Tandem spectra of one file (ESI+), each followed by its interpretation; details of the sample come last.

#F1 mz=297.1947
51.0227 50 C4H3+
65.0383 100 C5H5+
68.0471 33
77.0374 96 C6H5+
80.0481 39 C5H6N+
91.0525 78 C7H7+
93.0569 31
115.0530 65 C9H7+
140.0473 53
151.0521 41 C12H7+
155.0691 29
167.0714 72
168.0713 30
177.0534 50
Interpretation: C19H25N2O+; most likely C19H24N2O as [M+H]+. No structure assigned. Confidence 0.90. Observed at 104 s.

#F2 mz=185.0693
51.0224 66 C4H3+
52.0266 14
55.0548 8
61.0045 14
62.0142 9
63.0229 34 C5H3+
65.0375 25 C5H5+
74.0148 18
77.0369 100 C6H5+
87.0210 27
89.0381 18 C7H5+ (loss of C4H4N2O)
113.0395 18 C9H5+ (loss of C2H4N2O)
138.0298 8
140.0477 8 C10H6N+ (loss of CH3NO)
Interpretation: C11H9N2O+; most likely C11H8N2O as [M+H]+. No structure assigned. Confidence 0.85. Observed at 97 s.

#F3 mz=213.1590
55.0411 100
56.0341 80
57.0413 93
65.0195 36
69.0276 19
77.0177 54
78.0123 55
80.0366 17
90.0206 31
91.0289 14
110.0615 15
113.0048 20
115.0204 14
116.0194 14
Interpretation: Ion formula probably C11H21N2O2+. This scan alone may not settle the call. Much of the strong signal is not assigned to this ion. Observed at 80 s.

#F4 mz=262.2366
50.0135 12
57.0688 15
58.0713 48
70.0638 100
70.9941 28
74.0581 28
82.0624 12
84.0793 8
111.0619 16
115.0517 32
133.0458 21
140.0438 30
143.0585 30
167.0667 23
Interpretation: Ion formula C14H32NO3+; adduct and structure open. This scan alone may not settle the call. Much of the strong signal is not assigned to this ion. Observed at 86 s.

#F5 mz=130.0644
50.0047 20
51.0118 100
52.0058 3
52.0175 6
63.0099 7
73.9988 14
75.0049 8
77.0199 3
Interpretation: Ion formula probably C9H8N+. Observed at 84 s.

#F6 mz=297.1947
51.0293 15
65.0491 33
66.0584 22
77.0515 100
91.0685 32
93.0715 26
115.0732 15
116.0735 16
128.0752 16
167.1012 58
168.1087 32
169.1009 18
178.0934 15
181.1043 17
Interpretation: Ion formula C19H25N2O+; adduct and structure open. This scan alone may not settle the call. Much of the strong signal is not assigned to this ion. Observed at 102 s.

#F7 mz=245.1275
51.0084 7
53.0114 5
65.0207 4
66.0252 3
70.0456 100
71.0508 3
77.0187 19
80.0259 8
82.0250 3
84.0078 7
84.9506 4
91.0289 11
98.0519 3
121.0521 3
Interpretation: Ion formula probably C14H17N2O2+. This scan alone may not settle the call. Much of the strong signal is not assigned to this ion. Observed at 81 s.

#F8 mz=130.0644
50.0023 25 C3N+ (loss of C6H8)
51.0093 100
52.0110 6
61.9989 3
63.0054 7
73.9950 12
77.0170 5
Interpretation: Likely Quinoline, c1ccc2ncccc2c1 (C9H7N, [M+H]+). Confidence 0.74. Observed at 84 s.
Structure candidates for C9H7N [M+H]+, most likely first: Quinoline, c1ccc2ncccc2c1: 0.74; Isoquinoline, c1ccc2cnccc2c1: 0.06; something else: 0.20

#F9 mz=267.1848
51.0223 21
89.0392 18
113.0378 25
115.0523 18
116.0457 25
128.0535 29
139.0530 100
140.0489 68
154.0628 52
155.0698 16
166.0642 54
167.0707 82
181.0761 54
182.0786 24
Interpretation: Likely calcium adduct ion: CaC14H29NO+. Confidence 0.55. Observed at 104 s.

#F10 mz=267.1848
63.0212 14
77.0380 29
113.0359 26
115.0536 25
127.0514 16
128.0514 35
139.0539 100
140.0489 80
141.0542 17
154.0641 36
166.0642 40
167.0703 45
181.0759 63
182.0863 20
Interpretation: Likely calcium adduct ion: CaC14H29NO+. Confidence 0.55. Observed at 105 s.

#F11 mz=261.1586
51.0235 22 C4H3+
56.0122 25 C2H2NO+
57.0587 11
58.0266 21
65.0373 19 C5H5+
77.0387 100 C6H5+
85.0398 41 C3H5N2O+
91.0539 33 C7H7+
92.0565 16
93.0292 24
103.0535 29 C8H7+
119.0388 11
133.0425 20
167.0743 17
Interpretation: Ion formula probably C15H21N2O2+. Confidence 0.60. Observed at 92 s.

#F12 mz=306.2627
55.0421 33
55.0515 42
56.0578 23
57.0692 44 C4H9+
58.0647 46 C3H8N+
65.0368 46 C5H5+
68.0488 22 C4H6N+
70.0645 100 C4H8N+
74.0597 25 C3H8NO+
74.0850 25
88.0731 33
140.0403 14
168.0749 30
175.0209 27
Interpretation: C16H36NO4+; most likely C16H35NO4 as [M+H]+. No structure assigned. Confidence 0.72. Observed at 88 s.
Structure candidates for C16H35NO4 [M+H]+, most likely first: 2-[2-[2-(2-hydroxyethoxy)ethyl-octylamino]ethoxy]ethanol, CCCCCCCCN(CCOCCO)CCOCCO: 0.14; something else: 0.86

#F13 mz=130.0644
50.0028 43 C3N+ (loss of C6H8)
51.0105 100
52.0123 11
61.9992 12
63.0067 15
65.0063 3
65.0250 4
73.9973 13
75.0048 10
77.0185 5
85.9917 3
89.0152 5
98.9982 5
Interpretation: Likely Quinoline, c1ccc2ncccc2c1 (C9H7N, [M+H]+). Confidence 0.74. Observed at 83 s.
Structure candidates for C9H7N [M+H]+, most likely first: Quinoline, c1ccc2ncccc2c1: 0.74; Isoquinoline, c1ccc2cnccc2c1: 0.06; something else: 0.20

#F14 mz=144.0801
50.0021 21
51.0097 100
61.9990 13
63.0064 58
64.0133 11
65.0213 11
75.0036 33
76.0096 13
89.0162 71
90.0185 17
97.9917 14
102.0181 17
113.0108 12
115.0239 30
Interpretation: Ion formula C10H10N+; adduct and structure open. This scan alone may not settle the call. Much of the strong signal is not assigned to this ion. Observed at 92 s.

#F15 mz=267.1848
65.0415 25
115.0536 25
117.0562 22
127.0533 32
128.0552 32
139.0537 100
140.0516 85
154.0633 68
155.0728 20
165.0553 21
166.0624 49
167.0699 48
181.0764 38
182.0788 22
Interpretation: Likely calcium adduct ion: CaC14H29NO+. Confidence 0.55. Observed at 104 s.

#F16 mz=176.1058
51.0219 15 C4H3+
55.0522 4
63.0205 10
65.0381 100 C5H5+
66.0396 7
76.0292 14
77.0365 7
80.0474 14
87.0252 17
91.0519 38
104.0456 12
115.0524 22 C9H7+ (loss of C2H7NO)
116.0564 3
119.0639 11
Interpretation: Ion formula probably C11H14NO+. Another ion of the same compound would help confirm this. Confidence 0.81. Observed at 95 s.

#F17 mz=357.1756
55.0545 48 C4H7+
57.0677 27
72.0797 80 C4H10N+
77.0364 43
79.0534 100 C6H7+
81.0569 29
105.0657 35 C3H9N2O2+
106.0794 23
107.0427 36
111.9810 33
137.0877 39
147.0818 33
168.0778 21
188.0962 21
Interpretation: C15H25N4O6+; most likely C15H24N4O6 as [M+H]+. No structure assigned. This scan alone may not settle the call. Confidence 0.77. Observed at 99 s.
Structure candidates for C15H24N4O6 [M+H]+, most likely first: Valopicitabine, CC(C)C(N)C(=O)OC1C(CO)OC(n2ccc(=N)nc2O)C1(C)O: 0.35; something else: 0.65

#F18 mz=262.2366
65.0345 4
70.0641 100 C4H8N+
77.0385 89 C6H5+
78.0371 24
79.0412 21
89.0360 13
93.0552 47 C3H9O3+
141.0557 16
145.0768 21
177.0617 8
Interpretation: Ion formula probably C14H32NO3+. This scan alone may not settle the call. Confidence 0.79. Observed at 87 s.
Structure candidates for C14H28O3 [M+NH4]+, most likely first: 2-hydroxyethyl dodecanoate, CCCCCCCCCCCC(=O)OCCO: 0.12; 14-hydroxytetradecanoate, O=C(O)CCCCCCCCCCCCCO: 0.04; something else: 0.84

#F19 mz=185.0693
51.0221 66 C4H3+
63.0211 64 C5H3+
64.0176 31 C4H2N+
65.0386 36 C5H5+
75.0212 40
77.0382 100 C6H5+
78.0414 35
88.0271 27
89.0387 36 C7H5+ (loss of C4H4N2O)
102.0443 28
113.0368 38 C9H5+ (loss of C2H4N2O)
114.0309 28
140.0485 27 C10H6N+ (loss of CH3NO)
155.0555 35
Interpretation: C11H9N2O+; most likely C11H8N2O as [M+H]+. No structure assigned. Confidence 0.85. Observed at 96 s.

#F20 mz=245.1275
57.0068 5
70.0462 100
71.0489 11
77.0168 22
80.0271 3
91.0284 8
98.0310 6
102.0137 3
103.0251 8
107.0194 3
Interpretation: Ion formula probably C14H17N2O2+. This scan alone may not settle the call. Much of the strong signal is not assigned to this ion. Observed at 80 s.

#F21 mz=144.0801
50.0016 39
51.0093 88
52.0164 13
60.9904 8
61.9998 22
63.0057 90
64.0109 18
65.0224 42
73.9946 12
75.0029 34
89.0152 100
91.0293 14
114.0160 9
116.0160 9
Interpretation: Ion formula C10H10N+; adduct and structure open. This scan alone may not settle the call. Much of the strong signal is not assigned to this ion. Observed at 91 s.

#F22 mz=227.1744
56.0477 61 C3H6N+
57.0706 58 C4H9+
65.0405 43
67.0039 44
67.0523 84
68.0489 45 C4H6N+
71.0694 58
77.0383 62 C6H5+
85.0370 48
88.0312 54
89.0368 74 C7H5+
91.0541 67 C7H7+
92.0443 100
115.0509 78 C4H7N2O2+
Interpretation: Ion formula probably C12H23N2O2+. This scan alone may not settle the call. Confidence 0.71. Observed at 88 s.
Structure candidates for C12H22N2O2 [M+H]+, most likely first: 1-N,2-N-bis(prop-2-enoxy)cyclohexane-1,2-diamine, C=CCONC1CCCCC1NOCC=C: 0.10; CC(=NOCC(O)CNC(C)(C)C)C1C=C1 (in silico): 0.08; something else: 0.82

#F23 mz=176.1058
51.0216 19 C4H3+
55.9334 17
62.0119 9
63.0234 30 C5H3+
65.0381 100 C5H5+
66.0394 3
77.0404 20
87.0255 8
89.0368 22 C7H5+ (loss of C4H9NO)
90.0438 3
91.0536 54 C7H7+ (loss of C4H7NO)
92.0490 18 C6H6N+ (loss of C5H8O)
99.0085 7
115.0540 28 C9H7+ (loss of C2H7NO)
Interpretation: C11H14NO+; most likely C11H13NO as [M+H]+. No structure assigned. Confidence 0.88. Observed at 93 s.

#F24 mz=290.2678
55.0519 64
56.0469 61
57.0689 59 C4H9+
57.9342 5
58.0656 21 C3H8N+
70.0643 100 C4H8N+
Interpretation: C16H36NO3+; most likely C16H35NO3 as [M+H]+. No structure assigned. Confidence 0.89. Observed at 104 s.
Structure candidates for C16H35NO3 [M+H]+, most likely first: 2-[decyl-[2-(2-hydroxyethoxy)ethyl]amino]ethanol, CCCCCCCCCCN(CCO)CCOCCO: 0.43; 2-[2-decoxyethyl(2-hydroxyethyl)amino]ethanol, CCCCCCCCCCOCCN(CCO)CCO: 0.30; something else: 0.27

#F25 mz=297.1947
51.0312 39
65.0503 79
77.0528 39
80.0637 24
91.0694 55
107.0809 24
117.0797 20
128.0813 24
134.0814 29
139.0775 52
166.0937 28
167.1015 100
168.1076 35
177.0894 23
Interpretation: Ion formula C19H25N2O+; adduct and structure open. This scan alone may not settle the call. Much of the strong signal is not assigned to this ion. Observed at 103 s.

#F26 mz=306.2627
55.0546 6 C4H7+
70.0648 100 C4H8N+
78.0343 6 C5H4N+
82.0688 6
94.0665 5
103.0563 16
118.0529 8
144.0822 9
158.0803 6
165.0523 10
169.0793 8
182.0787 15
202.0701 6
208.0563 8
Interpretation: Ion formula probably C16H36NO4+. This scan alone may not settle the call. Confidence 0.87. Observed at 88 s.
Structure candidates for C16H35NO4 [M+H]+, most likely first: 2-[2-[2-(2-hydroxyethoxy)ethyl-octylamino]ethoxy]ethanol, CCCCCCCCN(CCOCCO)CCOCCO: 0.12; something else: 0.88

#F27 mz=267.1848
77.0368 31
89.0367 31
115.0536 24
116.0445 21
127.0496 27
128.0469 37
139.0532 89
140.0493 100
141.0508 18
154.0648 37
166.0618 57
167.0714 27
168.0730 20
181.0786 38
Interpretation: Likely calcium adduct ion: CaC14H29NO+. Confidence 0.55. Observed at 105 s.

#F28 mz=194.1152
51.0219 12 C4H3+
52.0267 8
54.0332 7 C3H4N+
62.0098 8
63.0214 16 C5H3+
65.0382 100 C5H5+
77.0374 14 C6H5+
80.0519 9
91.0535 14 C7H7+
107.0553 8
114.0418 6
115.0522 18
136.0199 6
167.0689 11
Interpretation: Ion formula probably C11H16NO2+. Confidence 0.77. Observed at 99 s.

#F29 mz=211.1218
65.0386 20 C5H5+
75.0225 21
77.0387 30 C6H5+
89.0360 33
101.0376 43 C8H5+
102.0422 28
114.0437 42
115.0535 33 C9H7+ (loss of C5H8N2)
127.0532 78 C10H7+ (loss of C4H8N2)
128.0494 100 C9H6N+ (loss of C5H9N)
129.0503 24
153.0527 25
154.0626 72
155.0654 21
Interpretation: C14H15N2+; most likely C14H14N2 as [M+H]+. No structure assigned. This scan alone may not settle the call. Confidence 0.72. Observed at 83 s.

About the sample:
Species: Antarctic bacteria
Mass spectrometer: Agilent QTOF
Treatment: sodium nitroprusside (SNP)
Medium: M2
Title: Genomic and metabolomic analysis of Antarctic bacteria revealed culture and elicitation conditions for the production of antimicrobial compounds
